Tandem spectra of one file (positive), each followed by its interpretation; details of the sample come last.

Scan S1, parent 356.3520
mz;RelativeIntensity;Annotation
111.1169;16;C8H15+
135.1162;22;C10H15+
149.1325;22;C11H17+
181.1590;20;C12H21O+
296.3304;15;C20H42N+ (C2H4O2 lost)
303.3045;30;C22H39+ (2 H2O + NH3 lost)
314.3459;17;
321.3146;23;C22H41O+ (H2O + NH3 lost)
326.3419;23;C21H44NO+ (CH2O lost)
338.3435;100;
Annotation?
Composition C22H46NO2+; not identified further. tR 46.0 min.

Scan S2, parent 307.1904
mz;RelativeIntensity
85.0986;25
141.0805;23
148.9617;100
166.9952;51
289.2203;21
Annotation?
Composition C18H27O4+; not identified further. This scan alone may not settle the call. Much of the strong signal is not assigned to this ion. tR 46.1 min.

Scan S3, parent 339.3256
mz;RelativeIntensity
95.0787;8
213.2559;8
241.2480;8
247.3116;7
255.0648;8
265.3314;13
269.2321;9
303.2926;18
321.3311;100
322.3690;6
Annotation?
Composition C22H43O2+; not identified further. This scan alone may not settle the call. Much of the strong signal is not assigned to this ion. tR 46.1 min.

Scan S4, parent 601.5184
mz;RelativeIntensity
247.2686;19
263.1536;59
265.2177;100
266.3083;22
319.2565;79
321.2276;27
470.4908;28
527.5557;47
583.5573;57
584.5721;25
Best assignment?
Tentative composition C39H69O4+. This scan alone may not settle the call. tR 46.2 min.

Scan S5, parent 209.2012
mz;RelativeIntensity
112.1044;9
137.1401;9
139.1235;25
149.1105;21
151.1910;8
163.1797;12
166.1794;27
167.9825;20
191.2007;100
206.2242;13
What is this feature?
Composition C13H25N2+; not identified further. This scan alone may not settle the call. Much of the strong signal is not assigned to this ion. tR 46.4 min.

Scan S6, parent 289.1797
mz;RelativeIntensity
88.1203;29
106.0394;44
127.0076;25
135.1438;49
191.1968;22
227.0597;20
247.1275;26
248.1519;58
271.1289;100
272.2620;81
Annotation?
Tentative composition C18H25O3+. Another ion of the same compound would help confirm this. Much of the strong signal is not assigned to this ion. tR 46.5 min.

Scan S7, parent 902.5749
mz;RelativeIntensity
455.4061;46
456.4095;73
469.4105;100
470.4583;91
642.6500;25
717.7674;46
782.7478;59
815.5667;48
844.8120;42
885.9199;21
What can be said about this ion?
Composition C47H85NO13P+; not identified further. Another ion of the same compound would help confirm this. tR 46.6 min.

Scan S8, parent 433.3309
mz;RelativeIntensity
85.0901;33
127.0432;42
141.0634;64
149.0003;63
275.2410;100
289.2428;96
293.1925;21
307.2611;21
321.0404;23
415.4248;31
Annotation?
Tentative composition C27H45O4+. This scan alone may not settle the call. Much of the strong signal is not assigned to this ion. tR 46.6 min.

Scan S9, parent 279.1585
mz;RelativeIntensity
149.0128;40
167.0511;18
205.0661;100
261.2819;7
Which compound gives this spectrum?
Composition C16H23O4+; not identified further. This scan alone may not settle the call. Much of the strong signal is not assigned to this ion. tR 46.6 min.

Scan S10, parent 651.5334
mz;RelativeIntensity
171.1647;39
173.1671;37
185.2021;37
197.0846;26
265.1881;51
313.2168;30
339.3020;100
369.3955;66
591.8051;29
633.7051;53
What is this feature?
Composition C43H71O4+; not identified further. This scan alone may not settle the call. tR 46.7 min.

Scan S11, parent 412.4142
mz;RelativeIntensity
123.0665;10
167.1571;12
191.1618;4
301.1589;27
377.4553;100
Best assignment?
Tentative composition C26H54NO2+. This scan alone may not settle the call. Much of the strong signal is not assigned to this ion. tR 47.0 min.

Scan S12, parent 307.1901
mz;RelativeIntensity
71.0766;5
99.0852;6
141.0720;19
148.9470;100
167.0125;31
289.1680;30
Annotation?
Composition C18H27O4+; not identified further. This scan alone may not settle the call. Much of the strong signal is not assigned to this ion. tR 47.2 min.

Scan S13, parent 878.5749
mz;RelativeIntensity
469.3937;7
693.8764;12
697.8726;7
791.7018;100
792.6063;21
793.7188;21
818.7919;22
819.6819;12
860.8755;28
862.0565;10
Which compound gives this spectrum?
Tentative composition C45H85NO13P+. Another ion of the same compound would help confirm this. Much of the strong signal is not assigned to this ion. tR 47.2 min.

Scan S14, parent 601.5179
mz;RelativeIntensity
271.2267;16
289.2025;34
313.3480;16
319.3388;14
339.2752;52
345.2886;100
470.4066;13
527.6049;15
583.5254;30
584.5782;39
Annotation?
Composition C39H69O4+; not identified further. This scan alone may not settle the call. Much of the strong signal is not assigned to this ion. tR 47.3 min.

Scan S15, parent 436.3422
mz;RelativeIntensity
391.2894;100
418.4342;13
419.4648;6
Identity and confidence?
Tentative composition C26H46NO4+. This scan alone may not settle the call. Much of the strong signal is not assigned to this ion. tR 47.4 min.

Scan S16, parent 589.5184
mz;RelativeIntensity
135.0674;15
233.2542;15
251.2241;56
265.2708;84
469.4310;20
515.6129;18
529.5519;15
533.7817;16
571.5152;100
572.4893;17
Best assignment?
Composition C38H69O4+; not identified further. This scan alone may not settle the call. tR 47.5 min.

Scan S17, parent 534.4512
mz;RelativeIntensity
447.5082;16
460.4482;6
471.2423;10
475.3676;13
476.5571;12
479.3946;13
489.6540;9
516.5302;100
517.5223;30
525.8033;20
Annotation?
Tentative composition C33H60NO4+. This scan alone may not settle the call. Much of the strong signal is not assigned to this ion. tR 47.6 min.

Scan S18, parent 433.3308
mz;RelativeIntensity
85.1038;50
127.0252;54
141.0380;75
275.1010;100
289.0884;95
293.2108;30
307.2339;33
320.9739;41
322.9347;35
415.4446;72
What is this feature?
Tentative composition C27H45O4+. This scan alone may not settle the call. Much of the strong signal is not assigned to this ion. tR 47.9 min.

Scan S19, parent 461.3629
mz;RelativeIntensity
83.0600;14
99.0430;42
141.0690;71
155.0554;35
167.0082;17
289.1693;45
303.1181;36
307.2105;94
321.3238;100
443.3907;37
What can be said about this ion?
Composition C29H49O4+; not identified further. This scan alone may not settle the call. Much of the strong signal is not assigned to this ion. tR 48.1 min.

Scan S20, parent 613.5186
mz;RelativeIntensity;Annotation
91.0539;52;C7H7+
93.0697;33;C7H9+
95.0852;66;C7H11+
97.1010;22;C7H13+
105.0697;43;C8H9+
109.1010;45;C8H13+
119.0855;47;C9H11+
133.1010;40;C10H13+
203.1798;24;C15H23+
327.2892;100;C20H39O3+
Identity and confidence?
Tentative composition C40H69O4+. tR 48.2 min.

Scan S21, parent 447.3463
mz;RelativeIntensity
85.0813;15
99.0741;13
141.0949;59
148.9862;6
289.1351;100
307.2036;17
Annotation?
Ion C28H47O4+, likely [M+H]+ of C28H46O4; structure open. Much of the strong signal is not assigned to this ion. tR 48.4 min.

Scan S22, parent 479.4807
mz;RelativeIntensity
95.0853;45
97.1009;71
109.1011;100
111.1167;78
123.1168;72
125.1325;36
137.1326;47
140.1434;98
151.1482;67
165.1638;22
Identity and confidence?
Small ions: 165.1638 C12H21+, 151.1482 C11H19+, 140.1434 C9H18N+, 137.1326 C10H17+, 125.1325 C9H17+, 123.1168 C9H15+, 111.1167 C8H15+, 109.1011 C8H13+, 97.1009 C7H13+, 95.0853 C7H11+. No confident formula. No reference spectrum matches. tR 48.4 min.

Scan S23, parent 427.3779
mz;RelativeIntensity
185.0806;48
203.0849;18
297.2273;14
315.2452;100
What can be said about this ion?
Composition C26H51O4+; not identified further. This scan alone may not settle the call. Much of the strong signal is not assigned to this ion. tR 48.5 min.

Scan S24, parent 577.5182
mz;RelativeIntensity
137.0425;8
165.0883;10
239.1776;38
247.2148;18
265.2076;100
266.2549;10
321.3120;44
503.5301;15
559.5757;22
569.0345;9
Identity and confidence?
Composition C37H69O4+; not identified further. This scan alone may not settle the call. tR 48.6 min.

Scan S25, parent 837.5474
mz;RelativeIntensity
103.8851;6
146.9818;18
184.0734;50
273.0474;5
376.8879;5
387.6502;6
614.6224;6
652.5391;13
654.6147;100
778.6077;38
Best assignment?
Tentative composition C46H79NO10P+. The selected precursor is its M+1 isotope peak. tR 49.0 min.

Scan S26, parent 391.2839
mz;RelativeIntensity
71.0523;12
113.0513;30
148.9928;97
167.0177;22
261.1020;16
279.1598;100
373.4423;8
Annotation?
Ion C24H39O4+, likely [M+H]+ of C24H38O4; structure open. Much of the strong signal is not assigned to this ion. tR 49.2 min.

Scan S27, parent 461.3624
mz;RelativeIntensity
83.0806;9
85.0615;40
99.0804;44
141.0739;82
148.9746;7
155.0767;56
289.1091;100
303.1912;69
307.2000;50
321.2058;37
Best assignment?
Composition C29H49O4+; not identified further. This scan alone may not settle the call. Much of the strong signal is not assigned to this ion. tR 49.2 min.

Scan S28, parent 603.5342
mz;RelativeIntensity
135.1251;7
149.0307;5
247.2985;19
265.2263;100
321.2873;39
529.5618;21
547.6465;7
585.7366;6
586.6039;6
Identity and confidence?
Tentative composition C39H71O4+. tR 49.6 min.

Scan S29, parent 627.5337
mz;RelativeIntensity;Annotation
271.2296;9;
314.3487;33;
339.2690;100;C24H35O+
341.3337;18;
609.4597;4;
Identity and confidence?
Tentative composition C41H71O4+. tR 49.6 min.

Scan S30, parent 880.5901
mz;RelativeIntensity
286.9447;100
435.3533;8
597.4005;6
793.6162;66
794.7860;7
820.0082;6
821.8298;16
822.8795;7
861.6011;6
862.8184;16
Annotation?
Tentative composition C45H87NO13P+. tR 49.7 min.

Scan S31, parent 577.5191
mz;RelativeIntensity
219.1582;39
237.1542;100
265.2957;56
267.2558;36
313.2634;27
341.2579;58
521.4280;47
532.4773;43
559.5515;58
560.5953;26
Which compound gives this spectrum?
Composition C37H69O4+; not identified further. This scan alone may not settle the call. tR 49.8 min.

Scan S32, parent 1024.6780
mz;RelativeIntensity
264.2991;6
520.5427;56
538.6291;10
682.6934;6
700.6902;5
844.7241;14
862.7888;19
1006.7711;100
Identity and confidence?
Tentative composition C52H98NO18+. This scan alone may not settle the call. Much of the strong signal is not assigned to this ion. tR 49.8 min.

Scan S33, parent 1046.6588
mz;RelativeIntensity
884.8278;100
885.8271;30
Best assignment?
Tentative composition C52H97NNaO18+. This scan alone may not settle the call. tR 49.9 min.

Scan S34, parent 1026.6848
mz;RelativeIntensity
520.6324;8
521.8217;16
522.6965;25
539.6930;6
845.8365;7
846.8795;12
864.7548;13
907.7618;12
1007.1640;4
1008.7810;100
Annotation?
Tentative composition C52H98NO18+. The selected precursor is its M+2 isotope peak. tR 50.0 min.

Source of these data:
Species: Homo sapiens
Instrument: LTQ Orbitrap Velos
Treatment: mock infection (no virus)
Method: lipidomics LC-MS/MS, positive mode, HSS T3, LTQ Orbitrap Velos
Time: 0 h
Material: primary lung fibroblasts
Title: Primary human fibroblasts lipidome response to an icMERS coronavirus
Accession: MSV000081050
